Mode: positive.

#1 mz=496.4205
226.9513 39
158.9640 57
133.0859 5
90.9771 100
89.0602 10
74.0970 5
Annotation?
Ion formula probably C26H58NO7+. Some main peaks are unassigned, so the spectrum may be mixed. RT = 749 s

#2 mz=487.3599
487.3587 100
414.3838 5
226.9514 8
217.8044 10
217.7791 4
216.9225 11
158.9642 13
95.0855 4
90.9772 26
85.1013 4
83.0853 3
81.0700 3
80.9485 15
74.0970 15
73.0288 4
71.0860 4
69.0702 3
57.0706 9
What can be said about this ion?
By mass alone: 74.0970 C4H12N+, 73.0288 C3H5O2+, 71.0860 C5H11+. No confident formula. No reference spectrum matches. RT = 751 s

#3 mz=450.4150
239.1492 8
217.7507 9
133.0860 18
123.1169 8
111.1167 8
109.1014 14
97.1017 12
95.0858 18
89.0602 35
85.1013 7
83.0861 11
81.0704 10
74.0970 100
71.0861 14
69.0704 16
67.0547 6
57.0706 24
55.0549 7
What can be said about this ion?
By mass alone: 133.0860 C6H13O3+, 89.0602 C4H9O2+, 74.0970 C4H12N+. Possible markers: 133.0860 (polyethylene glycol unit), 89.0602 (polyethylene glycol unit). No confident formula. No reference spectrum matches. RT = 745 s

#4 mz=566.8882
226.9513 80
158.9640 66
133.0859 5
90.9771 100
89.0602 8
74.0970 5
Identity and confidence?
Likely inorganic or metal-containing ion. RT = 756 s

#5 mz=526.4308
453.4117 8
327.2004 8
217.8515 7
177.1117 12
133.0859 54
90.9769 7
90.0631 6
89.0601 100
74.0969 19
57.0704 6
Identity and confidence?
Ion formula probably C27H60NO8+. Class: Organooxygen compounds. RT = 751 s.
Candidates for C27H56O8 [M+NH4]+, with the chance of each: 24% CCCCCCCCCCCCCOCCOCCOCCOCCOCCOCCOCCO; 3% CC(C)CCCCCCCCCCOCCOCCOCCOCCOCCOCCOCCO; 3% CCCCCCCCCCCC(C)OCCOCCOCCOCCOCCOCCOCCO (in silico); 70% something else

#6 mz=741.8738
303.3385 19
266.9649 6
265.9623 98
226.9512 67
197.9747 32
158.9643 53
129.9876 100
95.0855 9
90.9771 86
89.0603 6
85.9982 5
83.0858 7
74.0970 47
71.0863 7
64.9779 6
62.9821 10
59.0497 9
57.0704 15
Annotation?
By mass alone: 95.0855 C7H11+, 74.0970 C4H12N+, 57.0704 C4H9+. No confident formula. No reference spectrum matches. RT = 740 s

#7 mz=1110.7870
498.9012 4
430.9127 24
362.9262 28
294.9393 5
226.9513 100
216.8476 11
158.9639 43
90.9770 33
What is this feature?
Likely salt cluster ion: C16H12O28F6Na15+. RT = 737 s

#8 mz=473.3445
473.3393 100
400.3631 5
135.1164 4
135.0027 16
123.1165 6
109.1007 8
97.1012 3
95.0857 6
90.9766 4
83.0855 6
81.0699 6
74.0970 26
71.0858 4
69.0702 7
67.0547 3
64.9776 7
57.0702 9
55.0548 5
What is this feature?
By mass alone: 74.0970 C4H12N+, 69.0702 C5H9+, 57.0702 C4H9+. No confident formula. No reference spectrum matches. RT = 755 s

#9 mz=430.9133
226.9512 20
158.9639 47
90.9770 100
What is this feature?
Likely salt cluster ion: C6H6O12Na7+. RT = 741 s

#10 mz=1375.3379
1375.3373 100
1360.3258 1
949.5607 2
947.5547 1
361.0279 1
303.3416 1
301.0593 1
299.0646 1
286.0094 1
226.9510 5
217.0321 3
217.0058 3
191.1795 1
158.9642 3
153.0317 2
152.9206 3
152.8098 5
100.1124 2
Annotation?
By mass alone: 100.1124 C6H14N+. No confident formula. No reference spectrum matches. RT = 754 s

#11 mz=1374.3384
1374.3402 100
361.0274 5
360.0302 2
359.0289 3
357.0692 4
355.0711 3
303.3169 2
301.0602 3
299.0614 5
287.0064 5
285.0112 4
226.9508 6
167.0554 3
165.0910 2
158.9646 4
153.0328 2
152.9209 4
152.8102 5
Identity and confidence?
No confident formula. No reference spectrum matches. RT = 742 s

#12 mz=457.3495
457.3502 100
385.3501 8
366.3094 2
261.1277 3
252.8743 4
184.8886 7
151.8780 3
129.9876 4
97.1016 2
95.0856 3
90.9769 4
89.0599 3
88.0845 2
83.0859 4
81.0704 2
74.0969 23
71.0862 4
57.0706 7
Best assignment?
By mass alone: 83.0859 C6H11+, 74.0969 C4H12N+, 71.0862 C5H11+. No confident formula. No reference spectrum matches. RT = 755 s

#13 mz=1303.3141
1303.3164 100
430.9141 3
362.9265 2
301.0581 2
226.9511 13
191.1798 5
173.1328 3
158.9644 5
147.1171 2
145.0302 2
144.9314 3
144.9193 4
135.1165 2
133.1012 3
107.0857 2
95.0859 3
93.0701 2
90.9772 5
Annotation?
By mass alone: 173.1328 C13H17+, 133.1012 C10H13+, 95.0859 C7H11+. No confident formula. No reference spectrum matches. RT = 742 s

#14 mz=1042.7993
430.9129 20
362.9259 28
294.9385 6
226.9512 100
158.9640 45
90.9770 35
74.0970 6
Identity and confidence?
Likely salt cluster ion: C15H11O26F6Na14+. RT = 752 s

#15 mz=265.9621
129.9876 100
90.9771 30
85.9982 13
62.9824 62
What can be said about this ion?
Likely inorganic or metal-containing ion. RT = 746 s

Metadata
Source given for the study: environmental samples
MS platform: Q Exactive HF
Preparation in this study: Soil extracts analysed by LC-MS/MS on a Q Exactive HF in positive mode.
Material: forest soil
Setting: forest
Method: positive mode LC-MS/MS, Q Exactive HF
Title: Tuebingen Forest Soil Meta-Metabolome
